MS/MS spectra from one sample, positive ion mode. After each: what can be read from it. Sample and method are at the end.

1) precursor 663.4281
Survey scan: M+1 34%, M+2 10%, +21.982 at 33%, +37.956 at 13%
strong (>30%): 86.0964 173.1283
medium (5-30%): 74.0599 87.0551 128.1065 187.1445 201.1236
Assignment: Best ion formula, uncertain: C30H59N6O10+. It comes off at 270 s. CE 50.
Fragment ions: 74.0599: C3H8NO+; 86.0964: C5H12N+; 87.0551: C3H7N2O+; 128.1065: C7H14NO+; 173.1283: C8H17N2O2+; 187.1445: C9H19N2O2+; 201.1236: C9H17N2O3+
Ranked candidates for C15H29N3O5 [2M+H]+: Thr-Val-Leu, CC(C)CC(NC(=O)C(NC(=O)C(N)C(C)O)C(C)C)C(=O)O: 12%; none of these: 88%

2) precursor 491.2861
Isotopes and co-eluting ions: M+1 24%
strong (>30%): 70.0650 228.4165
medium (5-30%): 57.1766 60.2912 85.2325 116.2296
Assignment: Composition C25H39N4O6+; not identified further. This scan alone may not settle the call. Much of the strong signal is not assigned to this ion. It comes off at 268 s. CE 50.

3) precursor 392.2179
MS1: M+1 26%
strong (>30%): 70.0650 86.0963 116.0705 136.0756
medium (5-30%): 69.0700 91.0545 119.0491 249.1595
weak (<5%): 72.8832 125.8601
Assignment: Tentatively Tyr-Ile-Pro, CCC(C)C(NC(=O)C(N)Cc1ccc(O)cc1)C(=O)N1CCCC1C(=O)O or a related isomer (C20H29N3O5, [M+H]+). Likely class: Carboxylic acids and derivatives. It comes off at 270 s. CE 50.
Fragment ions: 69.0700: C5H9+; 70.0650: C4H8N+; 86.0963: C5H12N+; 91.0545: C7H7+; 116.0705: C5H10NO2+; 119.0491: C8H7O+; 136.0756: C8H10NO+; 249.1595: C14H21N2O2+
Ranked candidates for C20H29N3O5 [M+H]+: Tyr-Ile-Pro, CCC(C)C(NC(=O)C(N)Cc1ccc(O)cc1)C(=O)N1CCCC1C(=O)O: 25%; Tyr-Leu-Pro, CC(C)CC(NC(=O)C(N)Cc1ccc(O)cc1)C(=O)N1CCCC1C(=O)O: 5%; Leu-Tyr-Pro, CC(C)CC(N)C(=O)NC(Cc1ccc(O)cc1)C(=O)N1CCCC1C(=O)O: 3%; Ile-Tyr-Pro, CCC(C)C(N)C(=O)NC(Cc1ccc(O)cc1)C(=O)N1CCCC1C(=O)O: 3%; none of these: 64%

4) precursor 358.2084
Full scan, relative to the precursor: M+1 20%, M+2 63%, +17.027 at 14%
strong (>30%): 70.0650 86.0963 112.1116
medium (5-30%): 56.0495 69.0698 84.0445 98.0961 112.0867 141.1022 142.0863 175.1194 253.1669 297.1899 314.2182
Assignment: Ion C15H28N5O5+, likely [M+H]+ of C15H27N5O5; structure open. It comes off at 270 s. CE 50.
Fragment ions: 56.0495: C3H6N+; 69.0698: C5H9+; 70.0650: C4H8N+; 84.0445: C4H6NO+; 86.0963: C5H12N+; 98.0961: C6H12N+; 112.0867: C5H10N3+; 112.1116: C7H14N+; 141.1022: C7H13N2O+; 142.0863: C7H12NO2+; 175.1194: C6H15N4O2+; 314.2182: C14H28N5O3+

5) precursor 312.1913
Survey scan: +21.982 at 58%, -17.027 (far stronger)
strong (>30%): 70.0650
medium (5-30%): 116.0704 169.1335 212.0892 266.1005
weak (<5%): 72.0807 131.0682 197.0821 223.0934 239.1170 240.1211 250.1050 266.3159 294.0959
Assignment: Tentatively Pro-Val-Pro, CC(C)C(NC(=O)C1CCCN1)C(=O)N1CCCC1C(=O)O or a related isomer (C15H25N3O4, [M+H]+). Likely class: Carboxylic acids and derivatives. It comes off at 279 s. CE 50.
Fragment ions: 70.0650: C4H8N+; 72.0807: C4H10N+; 116.0704: C5H10NO2+; 169.1335: C9H17N2O+
Ranked candidates for C15H25N3O4 [M+H]+: Pro-Val-Pro, CC(C)C(NC(=O)C1CCCN1)C(=O)N1CCCC1C(=O)O: 62%; Val-pro-pro, CC(C)C(N)C(=O)N1CCCC1C(=O)N1CCCC1C(=O)O: 6%; none of these: 32%

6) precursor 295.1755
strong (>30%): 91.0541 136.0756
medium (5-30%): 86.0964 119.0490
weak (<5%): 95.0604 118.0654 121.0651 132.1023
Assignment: Best ion formula, uncertain: C14H23N4O3+. The spectrum may be mixed. It comes off at 271 s. CE 50.
Fragment ions: 86.0964: C5H12N+; 91.0541: C7H7+; 119.0490: C8H7O+; 136.0756: C8H10NO+

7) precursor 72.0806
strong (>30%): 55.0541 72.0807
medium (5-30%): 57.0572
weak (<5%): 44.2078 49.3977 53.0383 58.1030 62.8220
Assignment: Composition C4H10N+; not identified further. Possibly formed in the source. It comes off at 278 s. CE 50.
Fragment ions: 55.0541: C4H7+; 72.0807: C4H10N+ precursor

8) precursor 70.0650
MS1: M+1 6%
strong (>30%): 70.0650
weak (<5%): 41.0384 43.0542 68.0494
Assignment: Composition C4H8N+; not identified further. It comes off at 278 s. CE 50.
Fragment ions: 41.0384: C3H5+; 43.0542: C3H7+; 70.0650: C4H8N+ precursor

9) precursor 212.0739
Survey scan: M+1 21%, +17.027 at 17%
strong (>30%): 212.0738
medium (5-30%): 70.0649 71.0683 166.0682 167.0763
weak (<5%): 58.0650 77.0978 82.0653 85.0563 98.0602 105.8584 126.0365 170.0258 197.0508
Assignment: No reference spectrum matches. Tentative formulas, best first: C10H14NO2S+ (score 0.82, explains 63%). The first would be C10H13NO2S as [M+H]+. Assuming C10H14NO2S+: fragments: 166.0682 C9H12NS+, 126.0365 C6H8NS+, 98.0602 C5H8NO+, 82.0653 C5H8N+, 70.0649 C4H8N+, 58.0650 C3H8N+. Losses from the precursor: CH2O2 to 166.0682. It comes off at 268 s. CE 50.

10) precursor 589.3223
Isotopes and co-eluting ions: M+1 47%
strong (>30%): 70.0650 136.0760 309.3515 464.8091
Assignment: [2M+H]+ of C15H22N2O4; probably H-Tyr-Leu-OH, CC(C)CC(NC(=O)C(N)Cc1ccc(O)cc1)C(=O)O or a near isomer. Another ion of the same compound would help confirm this. It comes off at 277 s. CE 50.
Fragment ions: 70.0650: C4H8N+; 136.0760: C8H10NO+

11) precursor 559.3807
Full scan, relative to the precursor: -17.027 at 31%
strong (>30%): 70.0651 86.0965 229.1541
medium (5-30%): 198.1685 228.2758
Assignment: Ion C26H51N6O7+, likely [M+NH4]+ of C26H47N5O7; structure open. This scan alone may not settle the call. It comes off at 271 s. CE 50.
Fragment ions: 70.0651: C4H8N+; 86.0965: C5H12N+; 229.1541: C11H21N2O3+

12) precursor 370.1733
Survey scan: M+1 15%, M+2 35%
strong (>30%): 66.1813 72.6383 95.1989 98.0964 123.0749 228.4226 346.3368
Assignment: Composition C15H29KN3O5+; not identified further. Another ion of the same compound would help confirm this. Much of the strong signal is not assigned to this ion. It comes off at 274 s. CE 50.

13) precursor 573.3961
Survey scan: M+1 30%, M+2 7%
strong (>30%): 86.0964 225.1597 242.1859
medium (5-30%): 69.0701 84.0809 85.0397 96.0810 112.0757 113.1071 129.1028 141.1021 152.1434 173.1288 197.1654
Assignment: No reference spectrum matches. Tentative formulas, best first: C27H53N6O7+ (score 0.56, explains 78%). The first would be C27H52N6O7 as [M+H]+. Assuming C27H53N6O7+: main product ions: 242.1859 C12H24N3O2+, 225.1597 C12H21N2O2+, 197.1654 C11H21N2O+, 173.1288 C8H17N2O2+, 152.1434 C10H18N+, 141.1021 C7H13N2O+, 129.1028 C6H13N2O+, 113.1071 C6H13N2+, 112.0757 C6H10NO+, 96.0810 C6H10N+, 86.0964 C5H12N+, 85.0397 C3H5N2O+, 84.0809 C5H10N+, 69.0701 C5H9+. It comes off at 267 s. CE 50.

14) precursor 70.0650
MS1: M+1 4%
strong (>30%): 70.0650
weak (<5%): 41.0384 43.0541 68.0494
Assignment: Composition C4H8N+; not identified further. Possibly formed in the source. It comes off at 269 s. CE 50.
Fragment ions: 41.0384: C3H5+; 43.0541: C3H7+; 70.0650: C4H8N+ precursor

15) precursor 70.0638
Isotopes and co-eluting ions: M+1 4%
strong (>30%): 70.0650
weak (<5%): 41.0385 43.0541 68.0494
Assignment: Best ion formula, uncertain: C4H8N+. It comes off at 271 s. CE 50.
Fragment ions: 41.0385: C3H5+; 43.0541: C3H7+; 70.0650: C4H8N+ precursor

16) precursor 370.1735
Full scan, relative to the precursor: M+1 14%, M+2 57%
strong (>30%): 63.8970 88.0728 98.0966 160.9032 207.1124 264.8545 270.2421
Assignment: Composition C15H29KN3O5+; not identified further. Another ion of the same compound would help confirm this. Much of the strong signal is not assigned to this ion. It comes off at 268 s. CE 50.

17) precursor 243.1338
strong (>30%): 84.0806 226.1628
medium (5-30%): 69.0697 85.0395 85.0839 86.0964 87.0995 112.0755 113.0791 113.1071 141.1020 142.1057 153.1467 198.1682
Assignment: Composition C11H19N2O4+; not identified further. This scan alone may not settle the call. Much of the strong signal is not assigned to this ion. The spectrum may be mixed. It comes off at 272 s. CE 50.

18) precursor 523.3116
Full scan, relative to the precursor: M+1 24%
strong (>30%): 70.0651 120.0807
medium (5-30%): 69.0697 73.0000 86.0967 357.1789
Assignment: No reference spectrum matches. Tentative formulas, best first: C26H43N4O7+ (score 0.27, explains 87%). Fragments with one fitting formula: 120.0807 C8H10N+, 86.0967 C5H12N+, 70.0651 C4H8N+, 69.0697 C5H9+. Often a marker: 120.0807 (phenylalanine immonium), 86.0967 (leucine or isoleucine immonium), 70.0651 (proline immonium); isomers are possible. It comes off at 279 s. CE 50.

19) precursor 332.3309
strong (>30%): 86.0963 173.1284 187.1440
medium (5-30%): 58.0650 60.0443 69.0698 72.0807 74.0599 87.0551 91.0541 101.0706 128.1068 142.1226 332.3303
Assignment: [M]+ of C23H42N; probably Benzyl-dimethyl-tetradecylammonium, CCCCCCCCCCCCCC[N+](C)(C)Cc1ccccc1 or a near isomer. The spectrum may be mixed. It comes off at 273 s. CE 50.

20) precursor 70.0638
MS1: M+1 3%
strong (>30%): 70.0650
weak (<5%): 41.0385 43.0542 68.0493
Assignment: Best ion formula, uncertain: C4H8N+. It comes off at 276 s. CE 50.
Fragment ions: 41.0385: C3H5+; 43.0542: C3H7+; 70.0650: C4H8N+ precursor

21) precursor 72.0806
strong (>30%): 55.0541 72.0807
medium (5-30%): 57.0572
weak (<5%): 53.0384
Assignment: Composition C4H10N+; not identified further. Possibly formed in the source. It comes off at 274 s. CE 50.
Fragment ions: 55.0541: C4H7+; 72.0807: C4H10N+ precursor

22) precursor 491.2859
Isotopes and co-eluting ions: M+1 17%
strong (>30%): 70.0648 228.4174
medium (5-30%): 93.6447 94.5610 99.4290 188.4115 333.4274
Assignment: Composition C25H39N4O6+; not identified further. This scan alone may not settle the call. Much of the strong signal is not assigned to this ion. It comes off at 280 s. CE 50.

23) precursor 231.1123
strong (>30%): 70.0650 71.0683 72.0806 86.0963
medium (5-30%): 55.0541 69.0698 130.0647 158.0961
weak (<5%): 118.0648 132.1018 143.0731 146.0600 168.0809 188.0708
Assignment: Likely Tetrahydroharman-3-carboxylic acid, CC1NC(C(=O)O)Cc2c1[nH]c1ccccc21 (C13H14N2O2, [M+H]+). The spectrum may be mixed. It comes off at 267 s. CE 50.
Fragment ions: 55.0541: C4H7+; 69.0698: C5H9+; 70.0650: C4H8N+; 72.0806: C4H10N+; 130.0647: C9H8N+ indolylmethyl (quinolinium); 146.0600: C9H8NO+; 158.0961: C11H12N+; 168.0809: C12H10N+
Ranked candidates for C13H14N2O2 [M+H]+: Tetrahydroharman-3-carboxylic acid, CC1NC(C(=O)O)Cc2c1[nH]c1ccccc21: 83%; none of these: 17%

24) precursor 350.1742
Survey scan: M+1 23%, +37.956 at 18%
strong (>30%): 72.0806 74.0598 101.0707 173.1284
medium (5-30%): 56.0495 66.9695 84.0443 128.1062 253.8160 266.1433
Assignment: Tentatively Thr-Val-Met, CSCCC(NC(=O)C(NC(=O)C(N)C(C)O)C(C)C)C(=O)O or a related isomer (C14H27N3O5S, [M+H]+). It comes off at 278 s. CE 50.
Fragment ions: 56.0495: C3H6N+; 72.0806: C4H10N+; 74.0598: C3H8NO+; 84.0443: C4H6NO+; 101.0707: C4H9N2O+; 128.1062: C7H14NO+; 173.1284: C8H17N2O2+
Ranked candidates for C14H27N3O5S [M+H]+: Thr-Val-Met, CSCCC(NC(=O)C(NC(=O)C(N)C(C)O)C(C)C)C(=O)O: 67%; Val-Thr-Met, CSCCC(NC(=O)C(NC(=O)C(N)C(C)C)C(C)O)C(=O)O: 5%; none of these: 28%

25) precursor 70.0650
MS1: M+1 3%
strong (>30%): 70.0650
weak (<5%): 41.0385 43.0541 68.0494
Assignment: Composition C4H8N+; not identified further. It comes off at 274 s. CE 50.
Fragment ions: 41.0385: C3H5+; 43.0541: C3H7+; 70.0650: C4H8N+ precursor

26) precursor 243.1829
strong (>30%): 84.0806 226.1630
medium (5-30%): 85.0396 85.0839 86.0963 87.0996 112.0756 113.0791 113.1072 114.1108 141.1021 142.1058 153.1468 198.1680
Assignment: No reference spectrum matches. No confident formula. Fragments with one fitting formula: 141.1021 C7H13N2O+, 113.1072 C6H13N2+, 112.0756 C6H10NO+, 86.0963 C5H12N+, 85.0396 C3H5N2O+, 84.0806 C5H10N+. Often a marker: 86.0963 (leucine or isoleucine immonium), 84.0806 (lysine or pipecolate immonium); isomers are possible. The spectrum may be mixed. It comes off at 267 s. CE 50.

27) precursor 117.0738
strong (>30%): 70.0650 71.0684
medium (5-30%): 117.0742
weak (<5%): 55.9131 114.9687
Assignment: Composition C5H10NO2+; not identified further. The selected precursor is its M+1 isotope peak. It comes off at 278 s. CE 50.

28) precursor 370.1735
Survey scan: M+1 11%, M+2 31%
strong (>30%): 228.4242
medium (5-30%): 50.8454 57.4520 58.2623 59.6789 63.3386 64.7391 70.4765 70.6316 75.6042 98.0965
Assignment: Composition C15H29KN3O5+; not identified further. Another ion of the same compound would help confirm this. Much of the strong signal is not assigned to this ion. It comes off at 278 s. CE 50.

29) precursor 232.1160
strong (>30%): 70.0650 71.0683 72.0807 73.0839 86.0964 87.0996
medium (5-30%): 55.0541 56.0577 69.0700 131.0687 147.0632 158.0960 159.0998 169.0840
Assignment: Composition C13H15N2O2+; not identified further. The selected precursor is its M+1 isotope peak. The spectrum may be mixed. It comes off at 268 s. CE 50.

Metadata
Instrument: Thermo Orbitrap Exploris 240
Run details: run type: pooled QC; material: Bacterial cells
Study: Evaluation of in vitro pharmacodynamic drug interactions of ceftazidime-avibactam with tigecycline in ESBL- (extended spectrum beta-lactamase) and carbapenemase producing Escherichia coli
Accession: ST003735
